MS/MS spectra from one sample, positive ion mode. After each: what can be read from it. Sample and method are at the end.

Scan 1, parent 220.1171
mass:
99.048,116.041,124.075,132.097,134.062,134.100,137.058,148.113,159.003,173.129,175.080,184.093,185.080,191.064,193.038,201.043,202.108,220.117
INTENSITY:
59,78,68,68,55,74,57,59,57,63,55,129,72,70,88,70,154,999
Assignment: Ion formula probably C9H18NO5+. Eluted at 0.7 min.

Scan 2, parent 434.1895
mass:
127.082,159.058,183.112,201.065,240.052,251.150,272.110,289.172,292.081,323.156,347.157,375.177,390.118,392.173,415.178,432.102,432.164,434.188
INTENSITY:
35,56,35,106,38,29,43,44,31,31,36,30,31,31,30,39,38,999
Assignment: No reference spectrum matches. No formula scored well. Eluted at 0.7 min.

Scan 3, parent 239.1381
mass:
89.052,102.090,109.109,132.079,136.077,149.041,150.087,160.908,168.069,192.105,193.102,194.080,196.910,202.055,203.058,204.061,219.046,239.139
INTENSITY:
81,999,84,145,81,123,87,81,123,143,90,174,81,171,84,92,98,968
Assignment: Ion formula probably C12H19N2O3+. Estimated probability 0.63. Eluted at 0.8 min.
Fragment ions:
239.139 = precursor
194.080 = C10H12NO3+
132.079 = C9H10N+
102.090 = C5H12NO+

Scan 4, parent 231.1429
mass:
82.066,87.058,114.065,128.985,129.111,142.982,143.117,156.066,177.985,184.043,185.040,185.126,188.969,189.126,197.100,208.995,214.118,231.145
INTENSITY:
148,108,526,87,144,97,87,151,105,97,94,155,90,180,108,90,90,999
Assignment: Ion formula probably C9H19N4O3+. This spectrum alone may not be enough to confirm it. Eluted at 0.8 min.

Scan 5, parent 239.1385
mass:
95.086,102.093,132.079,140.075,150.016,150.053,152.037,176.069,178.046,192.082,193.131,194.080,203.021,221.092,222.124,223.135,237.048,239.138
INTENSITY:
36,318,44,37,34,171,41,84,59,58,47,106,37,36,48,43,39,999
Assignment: Ion C12H19N2O3+, likely [M+H]+ of C12H18N2O3; structure open. Eluted at 0.8 min.

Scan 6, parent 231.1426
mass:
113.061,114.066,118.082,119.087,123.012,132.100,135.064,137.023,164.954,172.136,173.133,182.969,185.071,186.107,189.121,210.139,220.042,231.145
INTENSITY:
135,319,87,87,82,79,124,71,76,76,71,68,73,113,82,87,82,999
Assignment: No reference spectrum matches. No formula scored well. Eluted at 0.8 min.

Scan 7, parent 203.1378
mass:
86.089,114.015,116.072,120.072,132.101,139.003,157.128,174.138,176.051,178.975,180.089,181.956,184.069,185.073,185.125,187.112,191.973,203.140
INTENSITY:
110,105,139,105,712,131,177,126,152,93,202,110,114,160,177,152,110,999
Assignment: Ion C9H19N2O3+, likely [M+H]+ of C9H18N2O3; structure open. Eluted at 0.9 min.

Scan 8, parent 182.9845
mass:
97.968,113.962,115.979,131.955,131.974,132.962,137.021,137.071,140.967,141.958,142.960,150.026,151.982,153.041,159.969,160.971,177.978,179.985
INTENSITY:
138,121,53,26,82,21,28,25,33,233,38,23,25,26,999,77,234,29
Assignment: Reads as inorganic or metal-containing ion. Estimated probability 0.80. Eluted at 0.9 min.

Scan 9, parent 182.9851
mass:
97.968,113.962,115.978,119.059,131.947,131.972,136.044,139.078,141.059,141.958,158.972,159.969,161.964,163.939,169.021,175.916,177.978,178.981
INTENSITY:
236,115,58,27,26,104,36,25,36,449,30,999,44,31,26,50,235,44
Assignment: Reads as inorganic or metal-containing ion. Estimated probability 0.80. Eluted at 0.9 min.

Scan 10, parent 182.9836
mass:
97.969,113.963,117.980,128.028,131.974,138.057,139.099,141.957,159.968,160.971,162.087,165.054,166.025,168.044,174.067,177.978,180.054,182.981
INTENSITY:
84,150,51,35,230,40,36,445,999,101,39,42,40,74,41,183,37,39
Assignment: Reads as inorganic or metal-containing ion. Estimated probability 0.80. Eluted at 1.0 min.

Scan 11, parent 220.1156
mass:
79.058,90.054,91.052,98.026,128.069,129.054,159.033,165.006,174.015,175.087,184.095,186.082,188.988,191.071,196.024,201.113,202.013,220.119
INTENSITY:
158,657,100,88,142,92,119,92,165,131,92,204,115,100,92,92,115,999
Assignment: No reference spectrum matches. No formula scored well. Mass differences fit 2 H2O to 184.095. By mass alone: 90.054 C3H8NO2+. Eluted at 1.0 min.

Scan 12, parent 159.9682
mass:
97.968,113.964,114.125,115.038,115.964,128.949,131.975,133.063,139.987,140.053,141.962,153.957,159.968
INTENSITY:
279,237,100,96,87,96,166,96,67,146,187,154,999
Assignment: Reads as inorganic or metal-containing ion. This scan alone may not settle the call. Estimated probability 0.70. Eluted at 1.2 min.

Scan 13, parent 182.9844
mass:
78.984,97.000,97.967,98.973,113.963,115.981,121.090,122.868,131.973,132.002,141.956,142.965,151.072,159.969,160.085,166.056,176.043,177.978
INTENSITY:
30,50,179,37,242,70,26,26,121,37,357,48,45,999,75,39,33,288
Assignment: Reads as inorganic or metal-containing ion. Estimated probability 0.80. Eluted at 1.3 min.

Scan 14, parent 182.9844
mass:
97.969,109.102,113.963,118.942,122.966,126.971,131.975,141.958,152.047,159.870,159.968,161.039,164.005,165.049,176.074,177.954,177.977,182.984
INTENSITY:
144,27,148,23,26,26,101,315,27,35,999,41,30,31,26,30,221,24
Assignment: Reads as inorganic or metal-containing ion. Estimated probability 0.80. Eluted at 1.3 min.

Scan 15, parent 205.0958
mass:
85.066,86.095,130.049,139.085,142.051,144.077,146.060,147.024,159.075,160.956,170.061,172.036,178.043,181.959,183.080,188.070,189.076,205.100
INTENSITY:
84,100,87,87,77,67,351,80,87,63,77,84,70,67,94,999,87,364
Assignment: Ion C11H13N2O2+, likely [M+H]+ of C11H12N2O2; structure open. Estimated probability 0.84. Eluted at 1.3 min.
Candidates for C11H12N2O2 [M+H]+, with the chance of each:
27% 2-(1H-indol-3-ylmethylamino)acetic acid, O=C(O)CNCc1c[nH]c2ccccc12
12% Tryptophan, NC(Cc1c[nH]c2ccccc12)C(=O)O
61% something else
Fragment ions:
188.070 = C11H10NO2+
146.060 = C9H8NO+
139.085 = C7H11N2O+

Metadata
Species: Mus musculus
Instrument: Bruker impact HD (Q-TOF)
Preparation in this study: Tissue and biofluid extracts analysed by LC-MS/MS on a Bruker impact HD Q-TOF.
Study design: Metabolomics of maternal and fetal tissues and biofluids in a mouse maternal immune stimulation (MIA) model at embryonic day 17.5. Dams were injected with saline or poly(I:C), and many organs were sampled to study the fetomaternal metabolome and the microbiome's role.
Treatment: saline (vehicle control)
Material: feces
Time: embryonic day 17.5
Project: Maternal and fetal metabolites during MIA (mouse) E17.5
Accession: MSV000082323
